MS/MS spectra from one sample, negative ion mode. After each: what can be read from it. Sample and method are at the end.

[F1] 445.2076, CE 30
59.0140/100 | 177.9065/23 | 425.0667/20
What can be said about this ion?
Ion formula C21H33O10-; adduct and structure open. A better scan would help confirm this. The spectrum may be mixed. Retention time: 16.6 min.
Annotated peaks: 59.0140 = C2H3O2-

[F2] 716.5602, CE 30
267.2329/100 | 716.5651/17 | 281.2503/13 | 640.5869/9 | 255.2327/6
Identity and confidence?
A weak lead: PE O-35:1, C40H80NO7P, [M-H]-. A better scan would help confirm this. Retention time: 16.6 min.
Annotated peaks: 716.5651 = C40H79NO7P- precursor; 267.2329 = C17H31O2-; 255.2327 = C16H31O2-

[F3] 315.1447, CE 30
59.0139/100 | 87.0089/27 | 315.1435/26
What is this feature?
Best ion formula, uncertain: C15H23O7-. Retention time: 16.7 min.
Annotated peaks: 315.1435 = C15H23O7- precursor; 87.0089 = C3H3O3-; 59.0139 = C2H3O2-

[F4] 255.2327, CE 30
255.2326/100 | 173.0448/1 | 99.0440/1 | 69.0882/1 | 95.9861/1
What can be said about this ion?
Best ion formula, uncertain: C16H31O2-. Possibly formed in the source. Retention time: 16.6 min.

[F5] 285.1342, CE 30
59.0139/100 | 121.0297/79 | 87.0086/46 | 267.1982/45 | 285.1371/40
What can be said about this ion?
Best ion formula, uncertain: C14H21O6-. The spectrum may be mixed. Retention time: 16.7 min.
Annotated peaks: 285.1371 = C14H21O6- precursor; 121.0297 = C7H5O2-; 87.0086 = C3H3O3-; 59.0139 = C2H3O2-

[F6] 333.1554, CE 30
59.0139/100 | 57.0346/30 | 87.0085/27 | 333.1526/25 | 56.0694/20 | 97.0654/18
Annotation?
Best ion formula, uncertain: C15H25O8-. A better scan would help confirm this. Retention time: 16.6 min.
Annotated peaks: 333.1526 = C15H25O8- precursor; 97.0654 = C6H9O-; 87.0085 = C3H3O3-; 59.0139 = C2H3O2-; 57.0346 = C3H5O-

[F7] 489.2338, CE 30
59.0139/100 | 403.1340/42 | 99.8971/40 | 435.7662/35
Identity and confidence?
Best ion formula, uncertain: C23H37O11-. Another ion of the same compound would help confirm this. Some main peaks are unassigned, so the spectrum may be mixed. The spectrum may be mixed. Retention time: 16.7 min.

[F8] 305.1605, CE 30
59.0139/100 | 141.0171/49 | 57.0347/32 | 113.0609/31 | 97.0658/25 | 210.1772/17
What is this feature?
Best ion formula, uncertain: C14H25O7-. A better scan would help confirm this. The spectrum may be mixed. Retention time: 16.6 min.
Annotated peaks: 113.0609 = C6H9O2-; 97.0658 = C6H9O-; 59.0139 = C2H3O2-; 57.0347 = C3H5O-

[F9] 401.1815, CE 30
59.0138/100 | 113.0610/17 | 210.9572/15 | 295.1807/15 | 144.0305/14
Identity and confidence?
Best ion formula, uncertain: C19H29O9-. A better scan would help confirm this. The spectrum may be mixed. Retention time: 16.6 min.
Annotated peaks: 113.0610 = C6H9O2-; 59.0138 = C2H3O2-

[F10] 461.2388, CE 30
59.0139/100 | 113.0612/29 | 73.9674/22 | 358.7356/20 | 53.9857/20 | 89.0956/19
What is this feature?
Ion formula C22H37O10-; adduct and structure open. A better scan would help confirm this. Retention time: 16.7 min.
Annotated peaks: 113.0612 = C6H9O2-; 59.0139 = C2H3O2-

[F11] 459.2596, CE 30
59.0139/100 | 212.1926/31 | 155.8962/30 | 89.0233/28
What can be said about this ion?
Best ion formula, uncertain: C23H39O9-. A better scan would help confirm this. Retention time: 16.7 min.
Annotated peaks: 59.0139 = C2H3O2-

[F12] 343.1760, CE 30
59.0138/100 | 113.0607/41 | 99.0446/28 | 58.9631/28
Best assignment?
Best ion formula, uncertain: C17H27O7-. The spectrum may be mixed. Retention time: 16.6 min.
Annotated peaks: 113.0607 = C6H9O2-; 99.0446 = C5H7O2-; 59.0138 = C2H3O2-

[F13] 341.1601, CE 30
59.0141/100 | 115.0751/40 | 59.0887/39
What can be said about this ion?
Best ion formula, uncertain: C17H25O7-. The spectrum may be mixed. Retention time: 16.6 min.
Annotated peaks: 59.0141 = C2H3O2-

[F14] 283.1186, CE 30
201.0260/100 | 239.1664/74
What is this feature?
Ion formula C14H19O6-; adduct and structure open. A better scan would help confirm this. The spectrum may be mixed. Retention time: 16.7 min.

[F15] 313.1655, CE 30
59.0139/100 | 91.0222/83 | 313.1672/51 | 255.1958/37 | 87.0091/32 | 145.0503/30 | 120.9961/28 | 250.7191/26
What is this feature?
Best ion formula, uncertain: C16H25O6-. A better scan would help confirm this. The spectrum may be mixed. Retention time: 16.7 min.

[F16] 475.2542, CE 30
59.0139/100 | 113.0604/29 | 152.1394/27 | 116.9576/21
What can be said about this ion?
Best ion formula, uncertain: C23H39O10-. Retention time: 16.6 min.
Annotated peaks: 113.0604 = C6H9O2-; 59.0139 = C2H3O2-

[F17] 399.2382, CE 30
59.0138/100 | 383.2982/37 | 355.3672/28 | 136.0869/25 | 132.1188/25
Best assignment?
Ion formula C21H35O7-; adduct and structure open. Some main peaks are unassigned, so the spectrum may be mixed. The spectrum may be mixed. Retention time: 16.6 min.

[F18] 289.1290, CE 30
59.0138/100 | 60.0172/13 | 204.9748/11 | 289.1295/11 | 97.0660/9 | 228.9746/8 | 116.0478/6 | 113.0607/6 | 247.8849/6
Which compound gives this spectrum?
Ion formula C13H21O7-; adduct and structure open. A better scan would help confirm this. The spectrum may be mixed. Retention time: 16.7 min.
Annotated peaks: 289.1295 = C13H21O7- precursor; 113.0607 = C6H9O2-; 97.0660 = C6H9O-; 59.0138 = C2H3O2-

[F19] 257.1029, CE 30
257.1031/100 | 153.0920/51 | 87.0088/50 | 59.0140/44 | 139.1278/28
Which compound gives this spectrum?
Best ion formula, uncertain: C12H17O6-. The spectrum may be mixed. Retention time: 16.6 min.
Annotated peaks: 257.1031 = C12H17O6- precursor; 153.0920 = C9H13O2-; 87.0088 = C3H3O3-; 59.0140 = C2H3O2-

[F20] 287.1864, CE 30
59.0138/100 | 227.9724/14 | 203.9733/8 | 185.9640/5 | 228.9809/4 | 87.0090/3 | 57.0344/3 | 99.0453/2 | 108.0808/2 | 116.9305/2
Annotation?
Ranked ion formulas (unconfirmed): C15H27O5-, score 0.62. The first would be C15H28O5 as [M-H]-. The spectrum may be mixed. Retention time: 16.6 min.

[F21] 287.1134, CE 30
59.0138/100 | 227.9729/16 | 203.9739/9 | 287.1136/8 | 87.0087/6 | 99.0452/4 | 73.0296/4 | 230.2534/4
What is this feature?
Best ion formula, uncertain: C13H19O7-. The spectrum may be mixed. Retention time: 16.7 min.
Annotated peaks: 287.1136 = C13H19O7- precursor; 87.0087 = C3H3O3-; 59.0138 = C2H3O2-

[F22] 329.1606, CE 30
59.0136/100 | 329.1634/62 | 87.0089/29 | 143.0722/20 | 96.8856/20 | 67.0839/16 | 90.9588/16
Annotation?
Ranked ion formulas (unconfirmed): C16H25O7-, score 0.68. Under C16H25O7-: fragment formulas: 143.0722 C7H11O3-, 87.0089 C3H3O3-, 59.0136 C2H3O2-. Retention time: 16.6 min.

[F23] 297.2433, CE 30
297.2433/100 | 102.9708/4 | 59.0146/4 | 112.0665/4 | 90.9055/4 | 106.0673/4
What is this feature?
Best ion formula, uncertain: C18H33O3-. Retention time: 16.6 min.

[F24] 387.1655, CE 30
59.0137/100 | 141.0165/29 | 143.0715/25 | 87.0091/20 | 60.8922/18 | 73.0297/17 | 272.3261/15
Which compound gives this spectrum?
Best ion formula, uncertain: C18H27O9-. The spectrum may be mixed. Retention time: 16.6 min.
Annotated peaks: 143.0715 = C7H11O3-; 87.0091 = C3H3O3-; 73.0297 = C3H5O2-; 59.0137 = C2H3O2-

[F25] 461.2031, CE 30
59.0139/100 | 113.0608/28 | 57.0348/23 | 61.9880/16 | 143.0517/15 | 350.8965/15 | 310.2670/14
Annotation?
Ion formula C21H33O11-; adduct and structure open. A better scan would help confirm this. The spectrum may be mixed. Retention time: 16.6 min.
Annotated peaks: 113.0608 = C6H9O2-; 59.0139 = C2H3O2-; 57.0348 = C3H5O-

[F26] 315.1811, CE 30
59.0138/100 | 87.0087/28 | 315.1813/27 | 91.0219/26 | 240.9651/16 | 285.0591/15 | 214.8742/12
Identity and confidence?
Ion formula C16H27O6-; adduct and structure open. A better scan would help confirm this. The spectrum may be mixed. Retention time: 16.6 min.
Annotated peaks: 315.1813 = C16H27O6- precursor; 87.0087 = C3H3O3-; 59.0138 = C2H3O2-

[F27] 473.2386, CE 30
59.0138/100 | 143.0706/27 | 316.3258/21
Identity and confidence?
Best ion formula, uncertain: C23H37O10-. The spectrum may be mixed. Retention time: 16.7 min.
Annotated peaks: 143.0706 = C7H11O3-; 59.0138 = C2H3O2-

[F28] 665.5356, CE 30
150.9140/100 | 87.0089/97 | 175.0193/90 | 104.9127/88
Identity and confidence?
Likely inorganic or metal-containing ion. A better scan would help confirm this. Retention time: 16.6 min.

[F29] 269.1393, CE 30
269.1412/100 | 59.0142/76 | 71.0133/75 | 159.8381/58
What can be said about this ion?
Best ion formula, uncertain: C14H21O5-. The spectrum may be mixed. Retention time: 16.6 min.
Annotated peaks: 269.1412 = C14H21O5- precursor; 71.0133 = C3H3O2-; 59.0142 = C2H3O2-

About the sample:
Species: Caenorhabditis elegans
MS platform: Thermo Orbitrap ID-X Tribrid
Sample: material: whole worms (day 1 adults); medium: NGM plates with OP50, 51 mM NaCl; time: day 1 adult; genotype: osm-8(dr170) mutant; method: negative mode lipidomics, C18; sample source: C.Elegans tissue
Title: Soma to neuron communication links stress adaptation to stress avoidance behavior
